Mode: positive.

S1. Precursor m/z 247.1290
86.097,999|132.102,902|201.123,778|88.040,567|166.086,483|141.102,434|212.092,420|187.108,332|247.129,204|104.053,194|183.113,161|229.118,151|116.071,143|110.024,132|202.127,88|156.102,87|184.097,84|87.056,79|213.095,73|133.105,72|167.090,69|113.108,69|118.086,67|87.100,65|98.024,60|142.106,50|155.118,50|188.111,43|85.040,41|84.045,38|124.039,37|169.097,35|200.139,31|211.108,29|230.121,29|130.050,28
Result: Likely formula C10H18N2O5 ([M+H]+, ion C10H19N2O5+). Likely class: Carboxylic acids and derivatives. RT = 40 s.
Peak formulas, by exact mass: m/z 247.129 C10H19N2O5+ (precursor) | m/z 229.118 C10H17N2O4+ | m/z 212.092 C10H14NO4+ | m/z 201.123 C9H17N2O3+ | m/z 187.108 C8H15N2O3+ | m/z 184.097 C9H14NO3+ | m/z 183.113 C9H15N2O2+ | m/z 166.086 C9H12NO2+ | m/z 156.102 C8H14NO2+ | m/z 155.118 C8H15N2O+ | m/z 141.102 C7H13N2O+ | m/z 132.102 C6H14NO2+ | m/z 118.086 C5H12NO2+ | m/z 116.071 C5H10NO2+ | m/z 113.108 C6H13N2+ | m/z 110.024 C5H4NO2+ | m/z 98.024 C4H4NO2+ | m/z 88.040 C3H6NO2+ | m/z 87.056 C3H7N2O+ | m/z 86.097 C5H12N+ | m/z 85.040 C3H5N2O+
Candidates for C10H18N2O5 [M+H]+, with the chance of each: aspartylleucine, CC(C)CC(NC(=O)C(N)CC(=O)O)C(=O)O, p=0.30 | Asp-Ile, CCC(C)C(NC(=O)C(N)CC(=O)O)C(=O)O, p=0.23 | something else, p=0.47

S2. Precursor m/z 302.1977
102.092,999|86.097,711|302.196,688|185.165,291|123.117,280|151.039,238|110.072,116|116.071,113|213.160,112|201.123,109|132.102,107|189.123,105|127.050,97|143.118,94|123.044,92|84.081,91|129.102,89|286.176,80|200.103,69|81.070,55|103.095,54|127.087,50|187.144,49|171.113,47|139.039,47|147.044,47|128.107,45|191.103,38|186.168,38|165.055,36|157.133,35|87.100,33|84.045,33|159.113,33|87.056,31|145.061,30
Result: [M+H]+ of C15H27NO5; best candidate, uncertain: CC1(C)CC(OC(=O)CCC(=O)O)CC(C)(C)N1CCO. This scan alone may not settle the call. RT = 44 s.
Peak formulas, by exact mass: m/z 302.196 C15H28NO5+ (precursor) | m/z 151.039 C8H7O3+ | m/z 147.044 C9H7O2+ | m/z 139.039 C7H7O3+ | m/z 132.102 C6H14NO2+ | m/z 128.107 C7H14NO+ | m/z 123.117 C9H15+ | m/z 123.044 C7H7O2+ | m/z 116.071 C5H10NO2+ | m/z 102.092 C5H12NO+ | m/z 86.097 C5H12N+ | m/z 84.081 C5H10N+ | m/z 81.070 C6H9+
Candidates for C15H27NO5 [M+H]+, with the chance of each: CC1(C)CC(OC(=O)CCC(=O)O)CC(C)(C)N1CCO, p=0.54 | something else, p=0.46

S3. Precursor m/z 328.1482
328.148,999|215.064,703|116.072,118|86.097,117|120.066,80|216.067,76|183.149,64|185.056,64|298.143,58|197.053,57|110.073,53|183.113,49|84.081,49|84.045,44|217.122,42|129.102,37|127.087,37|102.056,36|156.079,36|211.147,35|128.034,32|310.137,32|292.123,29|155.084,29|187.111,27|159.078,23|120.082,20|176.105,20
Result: Best ion formula, uncertain: C12H23N3NaO6+. RT = 45 s.
Peak formulas, by exact mass: m/z 328.148 C12H23N3NaO6+ (precursor) | m/z 310.137 C12H21N3NaO5+ | m/z 215.064 C6H12N2NaO5+ | m/z 197.053 C6H10N2NaO4+ | m/z 185.056 C7H9N2O4+ | m/z 183.149 C10H19N2O+ | m/z 183.113 C9H15N2O2+ | m/z 129.102 C6H13N2O+ | m/z 128.034 C5H6NO3+ | m/z 127.087 C6H11N2O+ | m/z 120.066 C4H10NO3+ | m/z 86.097 C5H12N+ | m/z 84.081 C5H10N+ | m/z 84.045 C4H6NO+

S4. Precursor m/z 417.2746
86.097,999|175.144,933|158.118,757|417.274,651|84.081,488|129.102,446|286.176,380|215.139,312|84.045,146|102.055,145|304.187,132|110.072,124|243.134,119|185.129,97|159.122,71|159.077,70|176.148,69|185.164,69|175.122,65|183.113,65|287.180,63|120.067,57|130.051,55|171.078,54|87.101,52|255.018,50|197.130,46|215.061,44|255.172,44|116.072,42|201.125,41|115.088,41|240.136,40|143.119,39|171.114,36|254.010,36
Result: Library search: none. Tentative formulas, best first: C24H37N2O4+ (77% of fragment height). Small ions: 159.077 C6H11N2O3+, 129.102 C6H13N2O+, 102.055 C4H8NO2+, 86.097 C5H12N+, 84.081 C5H10N+, 84.045 C4H6NO+. RT = 47 s

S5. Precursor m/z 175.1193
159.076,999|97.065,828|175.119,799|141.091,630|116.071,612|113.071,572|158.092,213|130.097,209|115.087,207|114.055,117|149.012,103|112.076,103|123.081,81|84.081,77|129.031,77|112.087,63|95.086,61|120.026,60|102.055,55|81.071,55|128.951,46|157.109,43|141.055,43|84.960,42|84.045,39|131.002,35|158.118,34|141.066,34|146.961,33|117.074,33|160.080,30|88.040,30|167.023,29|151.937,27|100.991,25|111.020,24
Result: Likely formula C6H14N4O2 ([M+H]+, ion C6H15N4O2+). RT = 48 s

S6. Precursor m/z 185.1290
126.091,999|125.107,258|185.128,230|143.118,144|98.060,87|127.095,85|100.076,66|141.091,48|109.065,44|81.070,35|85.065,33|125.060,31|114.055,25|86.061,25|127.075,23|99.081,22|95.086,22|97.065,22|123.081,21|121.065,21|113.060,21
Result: Likely formula C9H16N2O2 ([M+H]+, ion C9H17N2O2+). RT = 48 s.
Peak formulas, by exact mass: m/z 185.128 C9H17N2O2+ (precursor) | m/z 143.118 C7H15N2O+ | m/z 141.091 C8H13O2+ | m/z 126.091 C7H12NO+ | m/z 125.107 C7H13N2+ | m/z 109.065 C7H9O+ | m/z 100.076 C5H10NO+ | m/z 98.060 C5H8NO+
Candidates for C9H16N2O2 [M+H]+, with the chance of each: N-[3-(2-oxopyrrolidin-1-yl)propyl]acetamide, CC(=O)NCCCN1CCCC1=O, p=0.27 | N-(4-acetamidobutyl)prop-2-enamide, C=CC(=O)NCCCCNC(C)=O (in silico), p=0.04 | something else, p=0.69

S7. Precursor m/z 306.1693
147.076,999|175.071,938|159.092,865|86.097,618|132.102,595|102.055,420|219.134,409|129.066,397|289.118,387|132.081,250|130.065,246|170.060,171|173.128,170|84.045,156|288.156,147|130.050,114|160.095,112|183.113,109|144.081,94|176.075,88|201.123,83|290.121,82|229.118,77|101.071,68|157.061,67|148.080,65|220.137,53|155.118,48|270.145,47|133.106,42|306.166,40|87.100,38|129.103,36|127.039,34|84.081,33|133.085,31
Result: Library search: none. No confident formula. Small ions: 159.092 C10H11N2+, 144.081 C10H10N+, 132.081 C9H10N+, 130.065 C9H8N+, 130.050 C5H8NO3+, 129.066 C5H9N2O2+, 102.055 C4H8NO2+, 101.071 C4H9N2O+, 86.097 C5H12N+, 84.045 C4H6NO+. RT = 49 s

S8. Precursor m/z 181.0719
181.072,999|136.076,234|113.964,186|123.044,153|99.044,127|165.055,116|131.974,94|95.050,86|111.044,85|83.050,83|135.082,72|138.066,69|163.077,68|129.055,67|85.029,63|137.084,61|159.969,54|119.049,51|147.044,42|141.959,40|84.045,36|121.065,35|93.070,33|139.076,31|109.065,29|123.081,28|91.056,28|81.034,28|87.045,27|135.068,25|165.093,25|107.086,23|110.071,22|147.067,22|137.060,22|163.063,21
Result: Likely formula C7H8N4O2 ([M+H]+, ion C7H9N4O2+). RT = 51 s

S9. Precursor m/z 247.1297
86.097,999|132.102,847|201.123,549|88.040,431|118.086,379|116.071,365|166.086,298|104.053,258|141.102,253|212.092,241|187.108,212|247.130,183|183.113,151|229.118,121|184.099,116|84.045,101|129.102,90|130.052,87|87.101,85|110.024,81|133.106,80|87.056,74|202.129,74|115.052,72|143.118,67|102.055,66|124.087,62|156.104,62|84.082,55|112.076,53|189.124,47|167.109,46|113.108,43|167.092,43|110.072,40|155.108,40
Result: Likely formula C10H18N2O5 ([M+H]+, ion C10H19N2O5+). Likely class: Carboxylic acids and derivatives. RT = 52 s.
Peak formulas, by exact mass: m/z 247.130 C10H19N2O5+ (precursor) | m/z 229.118 C10H17N2O4+ | m/z 212.092 C10H14NO4+ | m/z 201.123 C9H17N2O3+ | m/z 189.124 C8H17N2O3+ | m/z 187.108 C8H15N2O3+ | m/z 183.113 C9H15N2O2+ | m/z 166.086 C9H12NO2+ | m/z 143.118 C7H15N2O+ | m/z 141.102 C7H13N2O+ | m/z 132.102 C6H14NO2+ | m/z 129.102 C6H13N2O+ | m/z 118.086 C5H12NO2+ | m/z 116.071 C5H10NO2+ | m/z 113.108 C6H13N2+ | m/z 112.076 C6H10NO+ | m/z 110.024 C5H4NO2+ | m/z 102.055 C4H8NO2+ | m/z 88.040 C3H6NO2+ | m/z 87.056 C3H7N2O+ | m/z 86.097 C5H12N+ | m/z 84.045 C4H6NO+
Candidates for C10H18N2O5 [M+H]+, with the chance of each: aspartylleucine, CC(C)CC(NC(=O)C(N)CC(=O)O)C(=O)O, p=0.30 | Asp-Ile, CCC(C)C(NC(=O)C(N)CC(=O)O)C(=O)O, p=0.23 | something else, p=0.47

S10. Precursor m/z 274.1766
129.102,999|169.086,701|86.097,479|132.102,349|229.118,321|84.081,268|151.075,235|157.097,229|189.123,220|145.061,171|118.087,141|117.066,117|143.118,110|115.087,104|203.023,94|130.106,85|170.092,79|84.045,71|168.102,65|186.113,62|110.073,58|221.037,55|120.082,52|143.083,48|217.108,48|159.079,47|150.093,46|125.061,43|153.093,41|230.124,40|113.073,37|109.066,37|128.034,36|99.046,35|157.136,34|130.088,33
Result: Best ion formula, uncertain: C12H24N3O4+. Another ion of the same compound would help confirm this. RT = 52 s.
Peak formulas, by exact mass: m/z 229.118 C10H17N2O4+ | m/z 189.123 C8H17N2O3+ | m/z 186.113 C9H16NO3+ | m/z 169.086 C9H13O3+ | m/z 168.102 C9H14NO2+ | m/z 157.097 C7H13N2O2+ | m/z 151.075 C9H11O2+ | m/z 145.061 C5H9N2O3+ | m/z 143.118 C7H15N2O+ | m/z 132.102 C6H14NO2+ | m/z 129.102 C6H13N2O+ | m/z 118.087 C5H12NO2+ | m/z 117.066 C4H9N2O2+ | m/z 115.087 C5H11N2O+ | m/z 86.097 C5H12N+ | m/z 84.081 C5H10N+ | m/z 84.045 C4H6NO+

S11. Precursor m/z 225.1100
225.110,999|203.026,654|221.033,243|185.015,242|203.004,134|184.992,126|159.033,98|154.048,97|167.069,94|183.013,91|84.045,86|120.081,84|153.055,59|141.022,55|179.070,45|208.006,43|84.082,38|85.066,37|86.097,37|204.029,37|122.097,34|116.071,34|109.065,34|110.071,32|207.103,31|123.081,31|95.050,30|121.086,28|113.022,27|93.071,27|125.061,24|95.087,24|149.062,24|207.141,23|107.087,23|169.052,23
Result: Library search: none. No confident formula. Small ions: 122.097 C8H12N+, 120.081 C8H10N+, 116.071 C5H10NO2+, 86.097 C5H12N+, 84.082 C5H10N+. RT = 53 s

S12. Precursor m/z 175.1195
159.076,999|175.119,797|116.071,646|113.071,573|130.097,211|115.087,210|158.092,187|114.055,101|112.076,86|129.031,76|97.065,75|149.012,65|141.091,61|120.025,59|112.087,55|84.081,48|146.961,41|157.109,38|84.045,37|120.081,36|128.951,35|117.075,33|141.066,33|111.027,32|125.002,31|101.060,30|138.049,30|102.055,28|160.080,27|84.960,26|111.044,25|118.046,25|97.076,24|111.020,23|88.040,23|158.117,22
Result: Ion formula C6H15N4O2+; adduct and structure open. RT = 53 s.
Peak formulas, by exact mass: m/z 175.119 C6H15N4O2+ (precursor) | m/z 158.092 C6H12N3O2+ | m/z 130.097 C5H12N3O+ | m/z 116.071 C5H10NO2+ | m/z 115.087 C5H11N2O+ | m/z 114.055 C5H8NO2+ | m/z 113.071 C5H9N2O+ | m/z 112.087 C5H10N3+ | m/z 84.081 C5H10N+

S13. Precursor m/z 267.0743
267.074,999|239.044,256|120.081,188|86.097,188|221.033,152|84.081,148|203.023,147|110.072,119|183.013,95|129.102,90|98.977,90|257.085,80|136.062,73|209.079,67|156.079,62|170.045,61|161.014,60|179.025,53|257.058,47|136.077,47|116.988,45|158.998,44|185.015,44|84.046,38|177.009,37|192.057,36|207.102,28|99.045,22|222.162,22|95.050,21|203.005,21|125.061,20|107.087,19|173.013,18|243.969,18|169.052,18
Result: Best ion formula, uncertain: C10H16KN2O4+. Another ion of the same compound would help confirm this. RT = 54 s.
Peak formulas, by exact mass: m/z 267.074 C10H16KN2O4+ (precursor) | m/z 239.044 C8H12KN2O4+ | m/z 221.033 C8H10KN2O3+ | m/z 203.023 C8H8KN2O2+ | m/z 170.045 C7H8NO4+ | m/z 129.102 C6H13N2O+ | m/z 120.081 C8H10N+ | m/z 95.050 C6H7O+ | m/z 86.097 C5H12N+ | m/z 84.081 C5H10N+

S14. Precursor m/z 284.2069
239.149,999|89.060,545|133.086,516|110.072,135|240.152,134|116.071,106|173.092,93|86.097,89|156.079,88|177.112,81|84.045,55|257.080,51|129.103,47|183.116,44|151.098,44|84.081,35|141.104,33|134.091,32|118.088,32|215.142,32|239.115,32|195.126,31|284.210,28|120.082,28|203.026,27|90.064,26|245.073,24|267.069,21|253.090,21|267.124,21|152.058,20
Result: Likely formula C12H26O6 ([M+NH4]+, ion C12H30NO6+). Likely class: Organooxygen compounds. RT = 55 s.
Peak formulas, by exact mass: m/z 239.149 C10H23O6+ | m/z 133.086 C6H13O3+ | m/z 89.060 C4H9O2+

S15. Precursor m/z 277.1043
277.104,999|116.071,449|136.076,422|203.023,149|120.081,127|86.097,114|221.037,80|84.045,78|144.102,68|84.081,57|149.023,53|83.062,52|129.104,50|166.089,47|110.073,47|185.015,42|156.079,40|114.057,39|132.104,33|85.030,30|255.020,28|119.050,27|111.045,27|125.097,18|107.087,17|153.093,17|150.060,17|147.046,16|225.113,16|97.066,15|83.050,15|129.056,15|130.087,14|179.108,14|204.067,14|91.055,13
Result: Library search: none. No confident formula. Small ions: 144.102 C7H14NO2+, 120.081 C8H10N+, 116.071 C5H10NO2+, 86.097 C5H12N+, 84.081 C5H10N+, 84.045 C4H6NO+. RT = 56 s

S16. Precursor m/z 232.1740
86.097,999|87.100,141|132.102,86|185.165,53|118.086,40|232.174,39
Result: Likely formula C11H22N2O3 ([M+H]+, ion C11H23N2O3+). Likely class: Carboxylic acids and derivatives. What was isolated is the M+1 isotope of that ion. RT = 57 s

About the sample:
Listed for the study as a whole: Homo sapiens, environmental samples
Acquired on: Orbitrap (Q-Exactive)
Study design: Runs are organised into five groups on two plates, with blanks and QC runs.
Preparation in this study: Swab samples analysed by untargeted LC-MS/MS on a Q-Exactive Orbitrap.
Sample: material: swab
Repository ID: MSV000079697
